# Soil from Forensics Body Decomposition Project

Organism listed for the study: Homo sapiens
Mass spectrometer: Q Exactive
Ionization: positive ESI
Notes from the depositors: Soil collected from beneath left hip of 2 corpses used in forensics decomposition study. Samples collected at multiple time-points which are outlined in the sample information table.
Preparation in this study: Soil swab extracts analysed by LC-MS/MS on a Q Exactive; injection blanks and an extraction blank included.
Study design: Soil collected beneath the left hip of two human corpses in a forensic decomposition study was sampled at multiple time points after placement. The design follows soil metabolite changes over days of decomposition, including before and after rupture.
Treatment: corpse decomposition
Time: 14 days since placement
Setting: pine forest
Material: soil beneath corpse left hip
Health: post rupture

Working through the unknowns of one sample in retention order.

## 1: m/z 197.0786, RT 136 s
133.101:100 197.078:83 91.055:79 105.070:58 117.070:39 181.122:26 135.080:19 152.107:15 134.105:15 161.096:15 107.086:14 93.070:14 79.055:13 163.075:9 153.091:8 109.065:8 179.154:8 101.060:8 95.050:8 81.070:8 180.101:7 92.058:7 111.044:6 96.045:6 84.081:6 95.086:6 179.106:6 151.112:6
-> Best ion formula, uncertain: C8H14NaO4+. This scan alone may not settle the call.

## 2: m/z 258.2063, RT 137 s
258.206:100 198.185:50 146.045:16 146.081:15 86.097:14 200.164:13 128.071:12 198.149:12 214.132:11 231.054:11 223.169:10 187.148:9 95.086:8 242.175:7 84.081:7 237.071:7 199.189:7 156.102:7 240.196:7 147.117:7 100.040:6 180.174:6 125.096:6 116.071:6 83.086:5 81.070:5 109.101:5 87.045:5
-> Likely formula C14H27NO3 ([M+H]+, ion C14H28NO3+). Confidence 0.84.
Peak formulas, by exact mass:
81.070: C6H9+
83.086: C6H11+
84.081: C5H10N+
86.097: C5H12N+
87.045: C4H7O2+
95.086: C7H11+
100.040: C4H6NO2+
109.101: C8H13+
116.071: C5H10NO2+
128.071: C6H10NO2+
146.081: C6H12NO3+
147.117: C11H15+
156.102: C8H14NO2+
180.174: C12H22N+ (C2H6O3 lost)
187.148: C14H19+ (H9NO3 lost)
198.149: C11H20NO2+ (C3H8O lost)
198.185: C12H24NO+ (C2H4O2 lost)
200.164: C11H22NO2+ (C3H6O lost)
223.169: C14H23O2+ (H2O + NH3 lost)
240.196: C14H26NO2+ (H2O lost)
242.175: C13H24NO3+ (CH4 lost)
258.206: precursor

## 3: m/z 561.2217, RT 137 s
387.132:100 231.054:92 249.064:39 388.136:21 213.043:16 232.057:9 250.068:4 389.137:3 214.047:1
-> Formula candidates: C23H37N4O10S+ (score 0.08, explains 100%).

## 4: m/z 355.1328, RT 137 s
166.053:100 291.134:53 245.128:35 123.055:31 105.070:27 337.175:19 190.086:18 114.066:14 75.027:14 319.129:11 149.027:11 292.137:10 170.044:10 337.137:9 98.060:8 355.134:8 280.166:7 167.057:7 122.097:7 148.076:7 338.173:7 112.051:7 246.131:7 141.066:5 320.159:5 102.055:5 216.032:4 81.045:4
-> Small ions: 141.066 C6H9N2O2+, 123.055 C6H7N2O+, 122.097 C8H12N+, 114.066 C4H8N3O+, 112.051 C4H6N3O+, 105.070 C8H9+, 98.060 C5H8NO+. Formula candidates: C16H23N2O5S+ (score 0.11, explains 77%).

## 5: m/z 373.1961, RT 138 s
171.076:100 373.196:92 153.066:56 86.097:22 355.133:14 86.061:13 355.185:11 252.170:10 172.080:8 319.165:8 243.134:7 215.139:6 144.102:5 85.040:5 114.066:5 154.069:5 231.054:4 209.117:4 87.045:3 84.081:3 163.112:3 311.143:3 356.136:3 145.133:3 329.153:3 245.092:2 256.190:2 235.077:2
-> Losses from the precursor: H2O to 355.185. Formula candidates: C17H29N2O7+ (score 0.71, explains 75%). The first would be C17H28N2O7 as [M+H]+. If C17H29N2O7+: fragments: 355.185 C17H27N2O6+, 319.165 C17H23N2O4+, 243.134 C11H19N2O4+, 215.139 C10H19N2O3+, 209.117 C12H17O3+, 171.076 C7H11N2O3+, 153.066 C7H9N2O2+, 144.102 C7H14NO2+, 86.097 C5H12N+, 86.061 C4H8NO+, 85.040 C3H5N2O+.

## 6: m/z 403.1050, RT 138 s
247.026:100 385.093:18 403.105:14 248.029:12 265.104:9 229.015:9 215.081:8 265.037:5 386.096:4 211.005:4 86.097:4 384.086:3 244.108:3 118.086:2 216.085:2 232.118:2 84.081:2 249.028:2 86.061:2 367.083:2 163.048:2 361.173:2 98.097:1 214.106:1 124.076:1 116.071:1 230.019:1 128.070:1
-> Reads as iron adduct ion (FeC16H27O8+). Confidence 0.64.

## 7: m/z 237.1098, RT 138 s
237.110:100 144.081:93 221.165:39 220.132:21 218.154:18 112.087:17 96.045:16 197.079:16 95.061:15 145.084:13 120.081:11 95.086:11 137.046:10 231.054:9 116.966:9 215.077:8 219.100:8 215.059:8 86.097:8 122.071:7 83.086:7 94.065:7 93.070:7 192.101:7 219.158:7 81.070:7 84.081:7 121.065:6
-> Small ions: 144.081 C10H10N+, 122.071 C6H8N3+, 120.081 C8H10N+, 112.087 C5H10N3+, 95.086 C7H11+, 95.061 C5H7N2+, 94.065 C6H8N+, 93.070 C7H9+, 86.097 C5H12N+, 84.081 C5H10N+, 83.086 C6H11+, 81.070 C6H9+.

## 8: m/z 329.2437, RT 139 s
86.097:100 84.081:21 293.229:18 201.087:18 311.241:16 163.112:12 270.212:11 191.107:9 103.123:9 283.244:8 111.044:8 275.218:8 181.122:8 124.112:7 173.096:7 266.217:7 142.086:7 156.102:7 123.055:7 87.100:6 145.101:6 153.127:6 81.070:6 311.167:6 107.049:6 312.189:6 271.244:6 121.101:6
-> Small ions: 142.086 C7H12NO2+, 124.112 C8H14N+, 123.055 C6H7N2O+, 111.044 C6H7O2+, 107.049 C7H7O+, 103.123 C5H15N2+, 86.097 C5H12N+, 84.081 C5H10N+, 81.070 C6H9+. Possible markers: 86.097 (leucine or isoleucine immonium), 84.081 (lysine or pipecolate immonium). Formula candidates: C17H33N2O4+ (score 0.45, explains 63%).

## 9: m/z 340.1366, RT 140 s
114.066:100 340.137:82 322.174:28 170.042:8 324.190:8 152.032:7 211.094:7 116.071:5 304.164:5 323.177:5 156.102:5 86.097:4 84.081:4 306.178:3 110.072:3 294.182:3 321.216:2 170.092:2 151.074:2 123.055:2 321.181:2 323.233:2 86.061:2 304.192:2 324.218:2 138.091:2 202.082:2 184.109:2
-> The ion is C14H23NNaO7+. Another ion of the same compound would help confirm this.

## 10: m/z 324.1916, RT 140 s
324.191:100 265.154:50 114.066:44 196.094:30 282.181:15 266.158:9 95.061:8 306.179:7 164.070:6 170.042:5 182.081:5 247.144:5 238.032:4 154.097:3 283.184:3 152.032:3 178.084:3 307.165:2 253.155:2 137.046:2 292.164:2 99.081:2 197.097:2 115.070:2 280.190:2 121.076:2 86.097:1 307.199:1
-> Likely formula C16H25N3O4 ([M+H]+, ion C16H26N3O4+). Confidence 0.80.
Peak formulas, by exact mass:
95.061: C5H7N2+
99.081: C6H11O+
114.066: C4H8N3O+
154.097: C7H12N3O+
164.070: C9H10NO2+
182.081: C9H12NO3+
247.144: C14H19N2O2+ (C2H7NO2 lost)
253.155: C13H21N2O3+ (C3H5NO lost)
265.154: C14H21N2O3+ (C2H5NO lost)
282.181: C14H24N3O3+ (C2H2O lost)
307.165: C16H23N2O4+ (NH3 lost)
324.191: precursor

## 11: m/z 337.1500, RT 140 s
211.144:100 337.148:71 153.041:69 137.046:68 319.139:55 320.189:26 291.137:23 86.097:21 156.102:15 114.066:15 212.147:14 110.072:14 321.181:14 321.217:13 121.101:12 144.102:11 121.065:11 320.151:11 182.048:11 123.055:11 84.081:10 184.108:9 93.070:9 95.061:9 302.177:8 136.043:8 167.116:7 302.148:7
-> Losses from the precursor: H2O to 319.139. Small ions: 144.102 C7H14NO2+, 137.046 C5H5N4O+, 123.055 C6H7N2O+, 121.065 C8H9O+, 114.066 C4H8N3O+, 110.072 C5H8N3+, 95.061 C5H7N2+, 93.070 C7H9+, 86.097 C5H12N+, 84.081 C5H10N+. Possible markers: 86.097 (leucine or isoleucine immonium). Formula candidates: C15H21N4O5+ (score 0.48, explains 74%).

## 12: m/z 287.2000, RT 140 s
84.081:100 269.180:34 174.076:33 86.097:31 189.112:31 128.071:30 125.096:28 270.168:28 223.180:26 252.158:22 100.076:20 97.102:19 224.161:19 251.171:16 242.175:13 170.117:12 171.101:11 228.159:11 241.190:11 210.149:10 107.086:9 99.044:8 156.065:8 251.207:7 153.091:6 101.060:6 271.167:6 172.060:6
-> Small ions: 107.086 C8H11+, 101.060 C5H9O2+, 99.044 C5H7O2+, 97.102 C7H13+, 86.097 C5H12N+, 84.081 C5H10N+. Possible markers: 86.097 (leucine or isoleucine immonium), 84.081 (lysine or pipecolate immonium).

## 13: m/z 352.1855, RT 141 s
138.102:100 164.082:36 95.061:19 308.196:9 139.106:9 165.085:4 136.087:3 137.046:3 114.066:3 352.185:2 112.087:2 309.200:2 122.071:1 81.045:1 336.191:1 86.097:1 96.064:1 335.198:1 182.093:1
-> Small ions: 138.102 C7H12N3+, 95.061 C5H7N2+.

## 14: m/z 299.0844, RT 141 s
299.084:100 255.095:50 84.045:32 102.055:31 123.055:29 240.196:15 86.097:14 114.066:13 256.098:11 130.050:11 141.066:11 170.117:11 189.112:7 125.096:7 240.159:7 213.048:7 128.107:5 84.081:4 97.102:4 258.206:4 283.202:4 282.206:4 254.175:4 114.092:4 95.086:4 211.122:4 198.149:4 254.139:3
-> Best ion formula, uncertain: C16H15N2O2S+. This scan alone may not settle the call. Confidence 0.71.
Peak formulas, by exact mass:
84.045: C4H6NO+
102.055: C4H8NO2+
123.055: C6H7N2O+
141.066: C6H9N2O2+
211.122: C14H15N2+ (C2O2S lost)
213.048: C12H9N2S+ (C4H6O2 lost)
255.095: C15H15N2S+ (CO2 lost)
299.084: precursor

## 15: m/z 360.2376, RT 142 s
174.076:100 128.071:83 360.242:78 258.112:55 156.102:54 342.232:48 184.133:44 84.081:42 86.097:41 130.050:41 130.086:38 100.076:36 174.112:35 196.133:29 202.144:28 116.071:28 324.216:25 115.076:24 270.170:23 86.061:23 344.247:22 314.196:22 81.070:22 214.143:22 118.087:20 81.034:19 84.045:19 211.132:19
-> Losses from the precursor: 2 H2O to 324.216, C2H6O to 314.196. Small ions: 130.086 C6H12NO2+, 130.050 C5H8NO3+, 128.071 C6H10NO2+, 118.087 C5H12NO2+, 116.071 C5H10NO2+, 115.076 C6H11O2+, 100.076 C5H10NO+, 86.097 C5H12N+, 86.061 C4H8NO+, 84.081 C5H10N+, 84.045 C4H6NO+, 81.070 C6H9+, 81.034 C5H5O+. Possible markers: 86.097 (leucine or isoleucine immonium), 84.081 (lysine or pipecolate immonium), 84.045 (glutamate or glutamine fragment).

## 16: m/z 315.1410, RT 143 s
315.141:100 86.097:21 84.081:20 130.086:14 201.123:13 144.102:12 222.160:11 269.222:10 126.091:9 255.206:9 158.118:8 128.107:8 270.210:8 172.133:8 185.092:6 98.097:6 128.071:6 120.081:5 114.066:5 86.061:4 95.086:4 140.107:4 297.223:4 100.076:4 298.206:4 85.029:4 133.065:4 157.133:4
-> Small ions: 158.118 C8H16NO2+, 130.086 C6H12NO2+, 128.107 C7H14NO+, 128.071 C6H10NO2+, 126.091 C7H12NO+, 120.081 C8H10N+, 114.066 C4H8N3O+, 100.076 C5H10NO+, 98.097 C6H12N+, 95.086 C7H11+, 86.097 C5H12N+, 86.061 C4H8NO+, 85.029 C4H5O2+, 84.081 C5H10N+. Possible markers: 120.081 (phenylalanine immonium), 86.097 (leucine or isoleucine immonium), 84.081 (lysine or pipecolate immonium). Formula candidates: C11H19N6O5+ (score 0.18, explains 79%).

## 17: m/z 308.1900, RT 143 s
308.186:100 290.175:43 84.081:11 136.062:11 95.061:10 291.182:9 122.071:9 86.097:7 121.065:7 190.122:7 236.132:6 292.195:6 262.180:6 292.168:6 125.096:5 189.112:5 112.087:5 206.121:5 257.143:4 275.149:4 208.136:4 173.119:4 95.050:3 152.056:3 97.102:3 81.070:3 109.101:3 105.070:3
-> Small ions: 136.062 C5H6N5+, 122.071 C6H8N3+, 112.087 C5H10N3+, 109.101 C8H13+, 105.070 C8H9+, 97.102 C7H13+, 95.061 C5H7N2+, 95.050 C6H7O+, 86.097 C5H12N+, 84.081 C5H10N+, 81.070 C6H9+. Possible markers: 136.062 (protonated adenine), 86.097 (leucine or isoleucine immonium), 84.081 (lysine or pipecolate immonium).

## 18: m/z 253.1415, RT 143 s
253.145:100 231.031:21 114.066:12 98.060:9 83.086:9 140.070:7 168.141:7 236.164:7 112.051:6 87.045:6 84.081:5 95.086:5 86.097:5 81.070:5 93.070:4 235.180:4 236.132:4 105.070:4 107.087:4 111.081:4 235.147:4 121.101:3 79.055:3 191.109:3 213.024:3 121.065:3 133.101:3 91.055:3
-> Small ions: 114.066 C4H8N3O+, 112.051 C4H6N3O+, 111.081 C7H11O+, 95.086 C7H11+, 87.045 C4H7O2+, 86.097 C5H12N+, 84.081 C5H10N+, 83.086 C6H11+, 81.070 C6H9+. Possible markers: 86.097 (leucine or isoleucine immonium), 84.081 (lysine or pipecolate immonium).

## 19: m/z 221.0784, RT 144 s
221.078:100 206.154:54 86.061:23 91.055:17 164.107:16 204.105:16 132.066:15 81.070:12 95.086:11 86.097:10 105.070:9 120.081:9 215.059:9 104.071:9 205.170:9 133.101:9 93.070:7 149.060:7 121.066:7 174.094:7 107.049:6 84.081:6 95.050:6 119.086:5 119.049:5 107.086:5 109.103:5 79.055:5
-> Small ions: 132.066 C5H10NO3+, 119.086 C9H11+, 107.086 C8H11+, 107.049 C7H7O+, 105.070 C8H9+, 104.071 C4H10NO2+, 95.086 C7H11+, 95.050 C6H7O+, 93.070 C7H9+, 91.055 C7H7+, 86.097 C5H12N+, 86.061 C4H8NO+, 84.081 C5H10N+, 81.070 C6H9+, 79.055 C6H7+. Possible markers: 91.055 (benzyl or tropylium), 86.097 (leucine or isoleucine immonium).
